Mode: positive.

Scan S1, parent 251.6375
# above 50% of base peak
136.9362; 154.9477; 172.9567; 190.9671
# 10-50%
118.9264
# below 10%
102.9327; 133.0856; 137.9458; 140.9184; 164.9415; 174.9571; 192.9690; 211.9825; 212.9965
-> Likely inorganic or metal-containing ion. Confidence 0.80. RT = 3.1 min

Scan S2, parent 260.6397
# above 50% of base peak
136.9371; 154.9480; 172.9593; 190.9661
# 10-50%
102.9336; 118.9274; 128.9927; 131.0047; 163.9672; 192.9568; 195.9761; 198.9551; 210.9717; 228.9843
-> Likely inorganic or metal-containing ion. This scan alone may not settle the call. Confidence 0.78. RT = 3.1 min

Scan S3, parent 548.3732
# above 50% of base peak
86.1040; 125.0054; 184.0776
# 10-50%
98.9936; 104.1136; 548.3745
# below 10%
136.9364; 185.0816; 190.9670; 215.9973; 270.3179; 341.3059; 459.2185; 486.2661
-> A weak lead: LPC 20:2, C28H54NO7P, [M+H]+. Much of the strong signal is not assigned to this ion. RT = 3.2 min

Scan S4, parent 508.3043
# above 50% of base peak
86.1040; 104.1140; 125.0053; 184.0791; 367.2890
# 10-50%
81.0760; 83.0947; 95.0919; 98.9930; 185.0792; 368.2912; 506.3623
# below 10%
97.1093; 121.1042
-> Neutral losses: C2H8NO4P to 367.2890. The ion is C24H47NO8P+. Much of the strong signal is not assigned to this ion. RT = 3.2 min

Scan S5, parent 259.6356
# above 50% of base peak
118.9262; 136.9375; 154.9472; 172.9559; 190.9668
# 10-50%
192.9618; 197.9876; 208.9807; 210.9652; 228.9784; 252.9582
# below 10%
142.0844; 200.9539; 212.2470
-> Likely inorganic or metal-containing ion. Confidence 0.80. RT = 3.2 min

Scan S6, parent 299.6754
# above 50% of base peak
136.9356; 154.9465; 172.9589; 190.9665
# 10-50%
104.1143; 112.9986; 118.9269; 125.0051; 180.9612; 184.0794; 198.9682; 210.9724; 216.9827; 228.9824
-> Likely inorganic or metal-containing ion. Confidence 0.80. RT = 3.3 min

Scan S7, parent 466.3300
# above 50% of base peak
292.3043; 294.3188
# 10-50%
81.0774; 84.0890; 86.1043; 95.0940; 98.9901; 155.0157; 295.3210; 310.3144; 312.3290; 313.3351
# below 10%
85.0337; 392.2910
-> Assigned ions: 312.3290 C20H42NO+, 294.3188 C20H40N+. A weak lead: LPE O-18:1, C23H48NO6P, [M+H]+. RT = 3.3 min

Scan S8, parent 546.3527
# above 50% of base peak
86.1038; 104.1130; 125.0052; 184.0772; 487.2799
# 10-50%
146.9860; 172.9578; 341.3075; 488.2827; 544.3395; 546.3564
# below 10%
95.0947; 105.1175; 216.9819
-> Neutral losses: C3H9N to 487.2799. Assigned ions: 487.2799 C23H45NaO7P+, 341.3075 C21H41O3+, 184.0772 C12H10NO+, 146.9860 C4H4O4P+. Best ion formula, uncertain: C26H54NNaO7P+. RT = 3.3 min

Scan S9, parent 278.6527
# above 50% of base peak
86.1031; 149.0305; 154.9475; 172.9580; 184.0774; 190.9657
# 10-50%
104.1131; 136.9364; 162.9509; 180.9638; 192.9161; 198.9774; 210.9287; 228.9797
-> Likely inorganic or metal-containing ion. This scan alone may not settle the call. Confidence 0.78. RT = 3.3 min

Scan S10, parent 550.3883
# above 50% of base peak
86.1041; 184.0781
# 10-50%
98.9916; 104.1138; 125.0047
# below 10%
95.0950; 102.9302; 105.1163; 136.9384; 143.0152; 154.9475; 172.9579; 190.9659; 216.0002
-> A weak lead: LPC 20:1, C28H56NO7P, [M+H]+. Much of the strong signal is not assigned to this ion. RT = 3.3 min

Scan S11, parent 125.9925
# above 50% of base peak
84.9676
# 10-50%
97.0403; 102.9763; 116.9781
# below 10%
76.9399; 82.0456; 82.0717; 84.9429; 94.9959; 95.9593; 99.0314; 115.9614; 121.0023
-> Likely inorganic or metal-containing ion. This scan alone may not settle the call. Confidence 0.76. RT = 3.4 min

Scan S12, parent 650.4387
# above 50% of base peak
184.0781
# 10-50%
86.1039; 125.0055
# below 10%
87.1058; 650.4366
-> Best ion formula, uncertain: C33H65NO9P+. This scan alone may not settle the call. Confidence 0.83. RT = 3.5 min

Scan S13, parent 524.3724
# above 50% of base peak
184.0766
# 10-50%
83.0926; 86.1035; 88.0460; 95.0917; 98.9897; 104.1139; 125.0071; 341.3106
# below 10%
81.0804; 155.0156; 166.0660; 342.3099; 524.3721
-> Best ion formula, uncertain: C26H55NO7P+. RT = 3.5 min

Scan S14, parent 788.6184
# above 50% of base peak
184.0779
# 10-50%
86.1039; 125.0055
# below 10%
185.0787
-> Probably PC 36:1, C44H86NO8P, as [M+H]+. This scan alone may not settle the call. Confidence 0.81. RT = 3.6 min

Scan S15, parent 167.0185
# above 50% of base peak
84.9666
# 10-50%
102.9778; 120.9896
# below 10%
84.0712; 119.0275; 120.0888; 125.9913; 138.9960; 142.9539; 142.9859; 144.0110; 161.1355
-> Likely inorganic or metal-containing ion. Confidence 0.80. RT = 3.6 min

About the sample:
Species: Mus musculus
MS platform: impact
Preparation in this study: Tissue homogenized in 50% methanol (aqueous) then 3:1 dichloromethane:methanol (organic); UHPLC C8 column, water/acetonitrile with 0.1% formic acid; Bruker Maxis Impact HD QTOF, positive mode, data-dependent MS/MS.
Study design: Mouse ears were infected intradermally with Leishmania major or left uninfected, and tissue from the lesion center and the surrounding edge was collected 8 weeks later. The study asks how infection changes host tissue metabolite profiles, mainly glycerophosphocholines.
Time: 8 weeks post-infection
Material: ear tissue, lesion site or matched center
Treatment: uninfected control
Extract: organic (dichloromethane:methanol 3:1)
Dataset: Leishmania major ear infection Apr 2017
Tags: cutaneous leishmaniasis, ear
